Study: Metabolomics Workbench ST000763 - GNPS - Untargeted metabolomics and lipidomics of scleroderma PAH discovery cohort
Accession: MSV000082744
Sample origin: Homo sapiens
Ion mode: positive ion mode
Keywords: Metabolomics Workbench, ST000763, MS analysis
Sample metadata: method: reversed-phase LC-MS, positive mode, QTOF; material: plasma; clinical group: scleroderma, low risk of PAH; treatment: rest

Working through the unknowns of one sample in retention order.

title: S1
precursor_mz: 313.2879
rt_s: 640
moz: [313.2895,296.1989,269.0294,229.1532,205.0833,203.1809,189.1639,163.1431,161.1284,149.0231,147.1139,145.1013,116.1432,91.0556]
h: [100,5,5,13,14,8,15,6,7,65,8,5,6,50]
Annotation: Low-mass fragments fit 145.1013 C11H13+.

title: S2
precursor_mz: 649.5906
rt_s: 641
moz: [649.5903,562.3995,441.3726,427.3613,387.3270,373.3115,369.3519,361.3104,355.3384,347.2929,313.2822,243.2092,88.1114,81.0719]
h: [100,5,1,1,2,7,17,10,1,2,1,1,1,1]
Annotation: Tentatively the lipid CE 18:2 (C45H76O2, [M+H]+).
Peaks: 649.5903: precursor; 441.3726: C30H49O2+; 387.3270: C26H43O2+; 373.3115: C25H41O2+; 369.3519: C27H45+; 361.3104: C24H41O2+; 355.3384: C26H43+; 347.2929: C23H39O2+; 243.2092: C18H27+

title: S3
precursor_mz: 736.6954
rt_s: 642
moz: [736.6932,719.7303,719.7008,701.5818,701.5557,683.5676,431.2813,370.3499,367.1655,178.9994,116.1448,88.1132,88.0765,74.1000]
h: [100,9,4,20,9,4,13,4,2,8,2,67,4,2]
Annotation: Tentative composition C50H90NO2+. A better scan would help confirm this.

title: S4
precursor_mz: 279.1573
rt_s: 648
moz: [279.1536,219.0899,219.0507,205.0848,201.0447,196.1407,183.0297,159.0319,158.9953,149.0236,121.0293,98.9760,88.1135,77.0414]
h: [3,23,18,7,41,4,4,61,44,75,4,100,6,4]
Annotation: Reads as calcium adduct ion (CaC10H27N2O4+).

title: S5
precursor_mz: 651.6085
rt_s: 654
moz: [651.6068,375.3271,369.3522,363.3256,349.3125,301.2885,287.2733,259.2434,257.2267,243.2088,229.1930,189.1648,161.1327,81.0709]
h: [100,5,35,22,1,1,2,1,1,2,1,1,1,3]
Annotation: Tentatively the lipid CE 18:1 (C45H78O2, [M+H]+).
Peaks: 651.6068: precursor; 375.3271: C25H43O2+; 369.3522: C27H45+; 363.3256: C24H43O2+; 349.3125: C23H41O2+; 287.2733: C21H35+; 81.0709: C6H9+

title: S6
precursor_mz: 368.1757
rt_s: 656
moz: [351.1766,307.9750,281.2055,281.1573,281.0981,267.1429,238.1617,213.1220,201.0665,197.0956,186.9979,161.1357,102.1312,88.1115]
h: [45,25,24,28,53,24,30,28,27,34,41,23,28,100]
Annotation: Low-mass fragments fit 88.1115 C5H14N+.

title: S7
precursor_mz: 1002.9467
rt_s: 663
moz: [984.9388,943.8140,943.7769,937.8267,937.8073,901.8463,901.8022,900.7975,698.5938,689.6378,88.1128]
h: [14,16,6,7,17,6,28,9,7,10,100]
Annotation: Tentative composition C64H124NO6+. A better scan would help confirm this.
Peaks: 984.9388: C64H122NO5+ (H2O lost)

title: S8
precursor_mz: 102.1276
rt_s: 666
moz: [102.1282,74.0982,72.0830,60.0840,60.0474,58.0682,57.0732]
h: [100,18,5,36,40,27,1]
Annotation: Tentative composition C6H16N+. Possibly formed in the source. Much of the strong signal is not assigned to this ion.

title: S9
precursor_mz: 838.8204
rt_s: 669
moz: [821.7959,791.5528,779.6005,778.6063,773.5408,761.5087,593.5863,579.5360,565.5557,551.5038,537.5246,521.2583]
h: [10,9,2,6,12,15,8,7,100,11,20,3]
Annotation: Tentative composition C53H108NO5+.
Peaks: 821.7959: C53H105O5+ (NH3 lost); 593.5863: C39H77O3+; 565.5557: C37H73O3+; 537.5246: C35H69O3+

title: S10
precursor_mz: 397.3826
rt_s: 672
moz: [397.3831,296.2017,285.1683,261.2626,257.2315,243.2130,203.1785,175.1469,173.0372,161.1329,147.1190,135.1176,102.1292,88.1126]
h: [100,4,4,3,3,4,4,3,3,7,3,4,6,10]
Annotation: Tentative composition C29H49+.

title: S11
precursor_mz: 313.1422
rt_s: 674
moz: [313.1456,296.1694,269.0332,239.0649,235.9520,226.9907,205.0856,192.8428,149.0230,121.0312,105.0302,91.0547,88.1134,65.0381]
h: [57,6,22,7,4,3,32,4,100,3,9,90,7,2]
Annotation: [M+H]+ of C19H20O4; probably Benzyl butyl phthalate, CCCCOC(=O)c1ccccc1C(=O)OCc1ccccc1 or a near isomer. Class: Benzene and substituted derivatives. A better scan would help confirm this.
Peaks: 313.1456: precursor; 205.0856: C12H13O3+; 149.0230: C8H5O3+; 91.0547: C7H7+
Possible structures for C19H20O4 [M+H]+ (probability): Benzyl butyl phthalate, CCCCOC(=O)c1ccccc1C(=O)OCc1ccccc1, p=0.77; something else, p=0.23

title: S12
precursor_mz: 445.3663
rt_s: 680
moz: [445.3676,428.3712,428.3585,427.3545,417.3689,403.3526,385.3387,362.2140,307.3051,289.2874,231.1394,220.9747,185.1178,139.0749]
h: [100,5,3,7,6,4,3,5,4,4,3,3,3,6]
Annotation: Tentative composition C29H49O3+. A better scan would help confirm this.

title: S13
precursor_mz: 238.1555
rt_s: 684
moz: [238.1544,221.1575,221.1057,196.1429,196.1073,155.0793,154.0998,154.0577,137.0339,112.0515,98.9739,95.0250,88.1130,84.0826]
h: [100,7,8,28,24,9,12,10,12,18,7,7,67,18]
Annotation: Tentative composition C12H20N3O2+. This ion alone may not settle the call.
Peaks: 238.1544: precursor; 196.1073: C9H14N3O2+ (C3H6 lost); 137.0339: C6H5N2O2+; 112.0515: C4H6N3O+; 95.0250: C4H3N2O+; 88.1130: C5H14N+

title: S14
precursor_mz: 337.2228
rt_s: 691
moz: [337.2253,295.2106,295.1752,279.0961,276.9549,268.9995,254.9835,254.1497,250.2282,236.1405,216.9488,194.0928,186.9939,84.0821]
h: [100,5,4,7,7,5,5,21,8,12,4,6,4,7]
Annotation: Mass differences fit C2H2O to 295.2106, C3H6 to 295.1752.

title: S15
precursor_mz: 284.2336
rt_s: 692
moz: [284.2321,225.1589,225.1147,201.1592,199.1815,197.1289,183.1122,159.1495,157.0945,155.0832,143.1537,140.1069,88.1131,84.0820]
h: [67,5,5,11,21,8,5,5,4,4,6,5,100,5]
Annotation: Low-mass fragments fit 143.1537 C8H19N2+, 88.1131 C5H14N+. Ranked ion formulas (unconfirmed): C15H30N3O2+ (74% of fragment height).
